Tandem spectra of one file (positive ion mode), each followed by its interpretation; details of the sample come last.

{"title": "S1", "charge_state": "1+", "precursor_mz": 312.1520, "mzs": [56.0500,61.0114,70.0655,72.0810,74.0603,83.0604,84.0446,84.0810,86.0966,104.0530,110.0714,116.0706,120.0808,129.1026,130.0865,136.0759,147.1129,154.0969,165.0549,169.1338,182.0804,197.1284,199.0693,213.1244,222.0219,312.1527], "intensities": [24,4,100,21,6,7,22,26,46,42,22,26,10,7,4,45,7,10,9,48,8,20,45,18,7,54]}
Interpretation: Likely formula C12H23N3O5 ([M+Na]+, ion C12H23N3NaO5+). This ion alone may not settle the call. Elutes at 0.7 min.

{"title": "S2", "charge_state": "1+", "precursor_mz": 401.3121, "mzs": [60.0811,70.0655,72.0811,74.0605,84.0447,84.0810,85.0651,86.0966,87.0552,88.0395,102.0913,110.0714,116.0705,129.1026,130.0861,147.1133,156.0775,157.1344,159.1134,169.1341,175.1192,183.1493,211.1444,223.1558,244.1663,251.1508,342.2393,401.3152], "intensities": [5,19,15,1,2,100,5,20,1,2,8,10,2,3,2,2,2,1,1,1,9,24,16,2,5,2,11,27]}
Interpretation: Mass differences fit C3H9N to 342.2393. Fragments: 183.1493 C10H19N2O+, 86.0966 C5H12N+, 84.0810 C5H10N+. Ion formula probably C20H41N4O4+. Elutes at 0.7 min.

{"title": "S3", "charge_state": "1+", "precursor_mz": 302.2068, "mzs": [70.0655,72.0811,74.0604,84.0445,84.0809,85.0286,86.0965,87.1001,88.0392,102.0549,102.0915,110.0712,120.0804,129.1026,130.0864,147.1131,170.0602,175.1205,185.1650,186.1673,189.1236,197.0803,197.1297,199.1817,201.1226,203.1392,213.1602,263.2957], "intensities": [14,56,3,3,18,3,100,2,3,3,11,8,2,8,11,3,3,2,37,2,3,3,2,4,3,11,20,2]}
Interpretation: Assigned ions: 185.1650 C10H21N2O+, 86.0965 C5H12N+, 72.0811 C4H10N+. Tentatively Ile-Val-Ala, CCC(C)C(N)C(=O)NC(C(=O)NC(C)C(=O)O)C(C)C or a related isomer (C14H27N3O4, [M+H]+). Elutes at 0.7 min.
Chance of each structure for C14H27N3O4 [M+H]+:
- 24% Ile-Val-Ala, CCC(C)C(N)C(=O)NC(C(=O)NC(C)C(=O)O)C(C)C
- 4% Val-Ile-Ala, CCC(C)C(NC(=O)C(N)C(C)C)C(=O)NC(C)C(=O)O
- 3% Leu-Val-Ala, CC(C)CC(N)C(=O)NC(C(=O)NC(C)C(=O)O)C(C)C
- 69% other

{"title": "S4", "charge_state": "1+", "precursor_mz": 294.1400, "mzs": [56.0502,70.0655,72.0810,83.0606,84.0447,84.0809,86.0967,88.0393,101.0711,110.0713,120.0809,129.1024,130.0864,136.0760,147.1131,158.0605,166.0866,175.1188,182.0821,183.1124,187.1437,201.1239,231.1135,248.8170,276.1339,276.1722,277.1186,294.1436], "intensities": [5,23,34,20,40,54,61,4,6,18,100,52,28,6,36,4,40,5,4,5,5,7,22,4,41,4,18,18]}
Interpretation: Fragments with one fitting formula: 129.1024 C6H13N2O+, 86.0967 C5H12N+, 84.0809 C5H10N+. Elutes at 0.7 min.

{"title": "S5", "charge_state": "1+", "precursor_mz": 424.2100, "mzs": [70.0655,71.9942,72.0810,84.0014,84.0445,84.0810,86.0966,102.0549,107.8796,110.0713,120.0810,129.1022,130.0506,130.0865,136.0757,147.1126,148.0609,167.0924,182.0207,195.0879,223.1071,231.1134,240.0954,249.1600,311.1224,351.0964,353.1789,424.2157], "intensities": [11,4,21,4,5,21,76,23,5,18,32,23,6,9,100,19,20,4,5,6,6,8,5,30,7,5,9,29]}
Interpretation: Ion formula probably C20H30N3O7+. A better scan would help confirm this. Elutes at 0.7 min.
Chance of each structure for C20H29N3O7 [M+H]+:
- 23% Ile-Tyr-Glu, CCC(C)C(N)C(=O)NC(Cc1ccc(O)cc1)C(=O)NC(CCC(=O)O)C(=O)O
- 4% Leu-Tyr-Glu, CC(C)CC(N)C(=O)NC(Cc1ccc(O)cc1)C(=O)NC(CCC(=O)O)C(=O)O
- 73% other

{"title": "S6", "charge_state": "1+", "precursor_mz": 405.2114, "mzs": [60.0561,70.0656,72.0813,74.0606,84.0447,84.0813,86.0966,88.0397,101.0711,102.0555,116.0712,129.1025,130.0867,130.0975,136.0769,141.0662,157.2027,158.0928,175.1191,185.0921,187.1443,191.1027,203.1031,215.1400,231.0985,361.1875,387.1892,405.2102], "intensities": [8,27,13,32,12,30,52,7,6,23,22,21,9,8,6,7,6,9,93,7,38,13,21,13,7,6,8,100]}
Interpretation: Peaks explained: 187.1443 C9H19N2O2+, 175.1191 C6H15N4O2+, 86.0966 C5H12N+. Likely formula C15H28N6O7 ([M+H]+, ion C15H29N6O7+). Elutes at 0.7 min.
Chance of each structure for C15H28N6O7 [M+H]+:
- 50% Thr-Glu-Arg, CC(O)C(N)C(=O)NC(CCC(=O)O)C(=O)NC(CCCN=C(N)N)C(=O)O
- 50% other

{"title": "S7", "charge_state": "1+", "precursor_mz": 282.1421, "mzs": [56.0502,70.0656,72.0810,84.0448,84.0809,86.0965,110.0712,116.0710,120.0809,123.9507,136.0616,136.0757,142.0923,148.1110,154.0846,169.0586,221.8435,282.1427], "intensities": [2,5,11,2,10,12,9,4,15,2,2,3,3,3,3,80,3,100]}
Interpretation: Likely formula C11H21N3O4 ([M+Na]+, ion C11H21N3NaO4+). A better scan would help confirm this. Elutes at 0.7 min.

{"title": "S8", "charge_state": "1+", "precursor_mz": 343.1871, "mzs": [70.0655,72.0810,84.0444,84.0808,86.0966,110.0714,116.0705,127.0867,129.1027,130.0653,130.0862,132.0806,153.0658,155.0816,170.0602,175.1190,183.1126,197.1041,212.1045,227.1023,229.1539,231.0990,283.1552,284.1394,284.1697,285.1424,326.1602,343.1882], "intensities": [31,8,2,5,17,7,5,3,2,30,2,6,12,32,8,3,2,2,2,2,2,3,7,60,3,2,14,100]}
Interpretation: Mass differences fit NH3 to 326.1602. Fragment formulas: 326.1602 C17H20N5O2+, 284.1394 C16H18N3O2+, 155.0816 C7H11N2O2+, 130.0653 C9H8N+, 86.0966 C5H12N+, 70.0655 C4H8N+. Ion formula probably C17H23N6O2+. Elutes at 0.7 min.
Chance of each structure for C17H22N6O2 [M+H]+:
- 35% NC(N)=NCCCC1NC(=O)C(Cc2c[nH]c3ccccc23)NC1=O
- 65% other

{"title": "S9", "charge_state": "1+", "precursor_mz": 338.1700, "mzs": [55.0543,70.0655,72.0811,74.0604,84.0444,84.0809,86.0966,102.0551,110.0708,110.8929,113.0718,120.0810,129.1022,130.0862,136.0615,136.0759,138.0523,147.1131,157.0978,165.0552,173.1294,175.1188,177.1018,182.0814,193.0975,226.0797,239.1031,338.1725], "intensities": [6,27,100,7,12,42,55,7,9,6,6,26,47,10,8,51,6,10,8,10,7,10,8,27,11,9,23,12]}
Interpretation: Peaks explained: 86.0966 C5H12N+, 72.0811 C4H10N+. Tentatively Val-Gly-Tyr, CC(C)C(N)C(=O)NCC(=O)NC(Cc1ccc(O)cc1)C(=O)O or a related isomer (C16H23N3O5, [M+H]+). Elutes at 0.7 min.
Chance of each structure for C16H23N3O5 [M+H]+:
- 34% Val-Gly-Tyr, CC(C)C(N)C(=O)NCC(=O)NC(Cc1ccc(O)cc1)C(=O)O
- 8% Gly-Val-Tyr, CC(C)C(NC(=O)CN)C(=O)NC(Cc1ccc(O)cc1)C(=O)O
- 58% other

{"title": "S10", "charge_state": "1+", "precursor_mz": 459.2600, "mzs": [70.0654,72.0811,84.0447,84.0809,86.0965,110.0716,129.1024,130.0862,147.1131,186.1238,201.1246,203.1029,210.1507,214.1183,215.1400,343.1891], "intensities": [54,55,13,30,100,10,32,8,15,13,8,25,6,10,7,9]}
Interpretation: Ion formula probably C24H35N4O5+. The call may need more than this one scan. Elutes at 0.7 min.
Chance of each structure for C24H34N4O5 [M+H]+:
- 14% CC(C)C(N)C(=O)N1CCCC1C(=O)N1CCCC1C(=O)NC(Cc1ccccc1)C(=O)O (in silico)
- 86% other

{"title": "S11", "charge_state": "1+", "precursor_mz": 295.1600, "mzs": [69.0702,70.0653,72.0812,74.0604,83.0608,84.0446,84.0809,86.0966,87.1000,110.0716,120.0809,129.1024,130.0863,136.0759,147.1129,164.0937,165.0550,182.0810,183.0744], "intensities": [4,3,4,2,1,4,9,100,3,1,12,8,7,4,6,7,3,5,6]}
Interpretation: Fragments with one fitting formula: 120.0809 C8H10N+, 86.0966 C5H12N+, 84.0809 C5H10N+. Elutes at 0.8 min.

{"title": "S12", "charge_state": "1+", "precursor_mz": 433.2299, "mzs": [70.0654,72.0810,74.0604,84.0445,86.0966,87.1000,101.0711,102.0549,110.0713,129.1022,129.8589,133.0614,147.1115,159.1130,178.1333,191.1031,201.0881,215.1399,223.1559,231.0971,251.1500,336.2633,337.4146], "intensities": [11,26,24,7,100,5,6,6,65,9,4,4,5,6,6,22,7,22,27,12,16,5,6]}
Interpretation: Main product ions: 223.1559 C11H19N4O+, 215.1399 C10H19N2O3+, 110.0713 C5H8N3+, 86.0966 C5H12N+, 74.0604 C3H8NO+, 72.0810 C4H10N+. Likely formula C18H32N4O8 ([M+H]+, ion C18H33N4O8+). Elutes at 0.8 min.

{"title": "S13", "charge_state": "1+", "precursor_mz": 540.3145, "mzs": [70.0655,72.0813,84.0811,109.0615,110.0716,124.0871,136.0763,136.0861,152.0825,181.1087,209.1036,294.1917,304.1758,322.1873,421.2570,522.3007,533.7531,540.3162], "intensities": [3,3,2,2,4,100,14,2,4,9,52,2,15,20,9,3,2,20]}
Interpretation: Peaks explained: 209.1036 C9H13N4O2+, 136.0763 C8H10NO+, 124.0871 C6H10N3+. Likely formula C24H41N7O7 ([M+H]+, ion C24H42N7O7+). Elutes at 0.8 min.

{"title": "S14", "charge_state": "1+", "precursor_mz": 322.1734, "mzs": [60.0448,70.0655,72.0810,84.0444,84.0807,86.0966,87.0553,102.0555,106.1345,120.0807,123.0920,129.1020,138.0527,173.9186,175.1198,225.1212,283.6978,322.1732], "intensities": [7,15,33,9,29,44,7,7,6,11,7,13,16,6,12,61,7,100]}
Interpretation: Peaks explained: 225.1212 C9H18N2NaO3+, 86.0966 C5H12N+, 84.0807 C5H10N+, 72.0810 C4H10N+. Likely formula C14H25N3O4 ([M+Na]+, ion C14H25N3NaO4+). Elutes at 0.8 min.
Chance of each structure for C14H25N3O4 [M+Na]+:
- 22% Leu-Ala-Pro, CC(C)CC(N)C(=O)NC(C)C(=O)N1CCCC1C(=O)O
- 10% Ile-Ala-Pro, CCC(C)C(N)C(=O)NC(C)C(=O)N1CCCC1C(=O)O
- 68% other

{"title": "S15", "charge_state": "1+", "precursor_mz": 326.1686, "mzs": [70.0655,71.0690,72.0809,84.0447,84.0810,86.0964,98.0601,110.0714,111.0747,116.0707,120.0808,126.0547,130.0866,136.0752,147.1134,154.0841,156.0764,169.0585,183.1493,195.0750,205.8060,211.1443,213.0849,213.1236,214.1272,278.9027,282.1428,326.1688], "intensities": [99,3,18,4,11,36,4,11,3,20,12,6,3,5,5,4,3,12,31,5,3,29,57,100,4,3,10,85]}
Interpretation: Peaks explained: 213.1236 C10H17N2O3+, 213.0849 C7H14N2NaO4+, 86.0964 C5H12N+, 70.0655 C4H8N+. Likely formula C13H25N3O5 ([M+Na]+, ion C13H25N3NaO5+). Elutes at 0.8 min.

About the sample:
Organism or sample type: Mus musculus
Mass spectrometer: Q Exactive
Sample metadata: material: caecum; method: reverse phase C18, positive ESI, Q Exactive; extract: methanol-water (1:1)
Data set: ABX 3D Mouse Plates 1-16
Accession: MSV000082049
